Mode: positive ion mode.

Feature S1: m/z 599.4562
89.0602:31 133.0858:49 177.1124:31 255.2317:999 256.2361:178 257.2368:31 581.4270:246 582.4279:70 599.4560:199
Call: Best ion formula, uncertain: C40H59N2O2+. This spectrum alone may not be enough to confirm it. It comes off at 416 s.
Peaks: 599.4560 precursor; 255.2317 C16H31O2+
Structure candidates for C20H29NO [2M+H]+, most likely first: 2-Undecyl-4(1H)-quinolinone, CCCCCCCCCCCc1cc(=O)c2ccccc2[nH]1 (0.30); none of these (0.70)

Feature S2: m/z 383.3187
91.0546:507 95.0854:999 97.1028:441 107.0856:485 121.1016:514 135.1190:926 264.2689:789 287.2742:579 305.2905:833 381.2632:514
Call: Low-mass fragments fit 121.1016 C9H13+, 107.0856 C8H11+, 95.0854 C7H11+, 91.0546 C7H7+. Possible markers: 91.0546 (benzyl or tropylium). It comes off at 426 s.

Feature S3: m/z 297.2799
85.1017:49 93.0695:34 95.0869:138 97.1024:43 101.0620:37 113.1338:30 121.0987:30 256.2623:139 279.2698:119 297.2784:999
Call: Ion formula C19H37O2+; adduct and structure open. A better scan would help confirm this. It comes off at 426 s.

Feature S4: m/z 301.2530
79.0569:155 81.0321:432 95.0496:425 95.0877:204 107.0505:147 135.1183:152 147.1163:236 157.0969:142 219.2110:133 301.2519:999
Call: Ion formula C21H33O+; adduct and structure open. A better scan would help confirm this. It comes off at 428 s.

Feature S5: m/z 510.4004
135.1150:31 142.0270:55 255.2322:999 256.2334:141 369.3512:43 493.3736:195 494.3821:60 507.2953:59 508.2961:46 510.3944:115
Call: [M+NH4]+ of C26H52O8; a weak lead is CCCCCCCCCCCCCC(=O)OCCOCCOCCOCCOCCOCCO or something close to it. It comes off at 420 s.
Peaks: 510.3944 precursor; 493.3736 C26H53O8+ (loss of NH3); 255.2322 C16H31O2+
Structure candidates for C26H52O8 [M+NH4]+, most likely first: CCCCCCCCCCCCCC(=O)OCCOCCOCCOCCOCCOCCO (0.58); none of these (0.42)

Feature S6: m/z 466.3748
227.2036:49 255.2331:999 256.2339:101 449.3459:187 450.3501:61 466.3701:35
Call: Best ion formula, uncertain: C24H52NO7+. A better scan would help confirm this. It comes off at 419 s.

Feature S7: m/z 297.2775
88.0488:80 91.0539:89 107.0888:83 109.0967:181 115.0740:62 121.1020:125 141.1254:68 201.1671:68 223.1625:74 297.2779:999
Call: Ion formula C19H37O2+; adduct and structure open. A better scan would help confirm this. It comes off at 428 s.

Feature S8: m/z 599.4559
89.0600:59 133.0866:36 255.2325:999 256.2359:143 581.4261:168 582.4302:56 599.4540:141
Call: Best ion formula, uncertain: C31H65O10+. The selected precursor is its M+2 isotope peak. It comes off at 415 s.

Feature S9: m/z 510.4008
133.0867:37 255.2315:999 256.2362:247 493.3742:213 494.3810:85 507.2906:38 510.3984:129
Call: [M+NH4]+ of C26H52O8; a weak lead is CCCCCCCCCCCCCC(=O)OCCOCCOCCOCCOCCOCCO or something close to it. It comes off at 418 s.
Peaks: 510.3984 precursor; 493.3742 C26H53O8+ (loss of NH3); 255.2315 C16H31O2+
Structure candidates for C26H52O8 [M+NH4]+, most likely first: CCCCCCCCCCCCCC(=O)OCCOCCOCCOCCOCCOCCO (0.60); none of these (0.40)

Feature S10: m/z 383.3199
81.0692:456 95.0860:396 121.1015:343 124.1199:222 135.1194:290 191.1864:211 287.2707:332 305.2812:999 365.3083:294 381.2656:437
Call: Precursor loses H2O to 365.3083. Low-mass fragments fit 121.1015 C9H13+, 95.0860 C7H11+, 81.0692 C6H9+. It comes off at 425 s.

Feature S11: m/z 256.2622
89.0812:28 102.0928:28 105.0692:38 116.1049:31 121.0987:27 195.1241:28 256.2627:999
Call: Ion formula C16H34NO+; adduct and structure open. A better scan would help confirm this. It comes off at 423 s.

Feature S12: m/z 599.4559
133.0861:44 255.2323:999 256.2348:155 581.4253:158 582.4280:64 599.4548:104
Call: Best ion formula, uncertain: C40H59N2O2+. This spectrum alone may not be enough to confirm it. It comes off at 417 s.
Peaks: 599.4548 precursor; 581.4253 C40H55NO2+•; 255.2323 C16H31O2+
Structure candidates for C20H29NO [2M+H]+, most likely first: 2-Undecyl-4(1H)-quinolinone, CCCCCCCCCCCc1cc(=O)c2ccccc2[nH]1 (0.30); none of these (0.70)

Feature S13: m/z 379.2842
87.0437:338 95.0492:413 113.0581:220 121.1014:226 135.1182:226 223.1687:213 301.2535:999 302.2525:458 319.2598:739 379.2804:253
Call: Ion formula C23H39O4+; adduct and structure open. A better scan would help confirm this. It comes off at 429 s.
Peaks: 379.2804 precursor; 301.2535 C21H33O+ (loss of C2H6O3); 223.1687 C14H23O2+ (loss of C9H16O2); 121.1014 C9H13+; 95.0492 C6H7O+; 87.0437 C4H7O2+

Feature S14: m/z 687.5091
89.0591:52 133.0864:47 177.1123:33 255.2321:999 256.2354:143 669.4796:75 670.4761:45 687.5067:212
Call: Best ion formula, uncertain: C35H73O12+. The selected precursor is its M+2 isotope peak. It comes off at 416 s.

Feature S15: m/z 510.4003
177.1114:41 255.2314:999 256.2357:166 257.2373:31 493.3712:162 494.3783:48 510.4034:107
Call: [M+NH4]+ of C26H52O8; a weak lead is CCCCCCCCCCCCCC(=O)OCCOCCOCCOCCOCCOCCO or something close to it. It comes off at 419 s.
Peaks: 510.4034 precursor; 493.3712 C26H53O8+ (loss of NH3); 255.2314 C16H31O2+; 177.1114 C8H17O4+
Structure candidates for C26H52O8 [M+NH4]+, most likely first: CCCCCCCCCCCCCC(=O)OCCOCCOCCOCCOCCOCCO (0.60); none of these (0.40)

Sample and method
Organism: Homo sapiens
MS platform: maXis
Study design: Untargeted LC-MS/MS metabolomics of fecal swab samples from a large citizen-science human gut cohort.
Clinical group: unhealthy (not otherwise specified)
Material: feces
Extract: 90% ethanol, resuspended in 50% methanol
Dataset: AmericanGut3K dataset
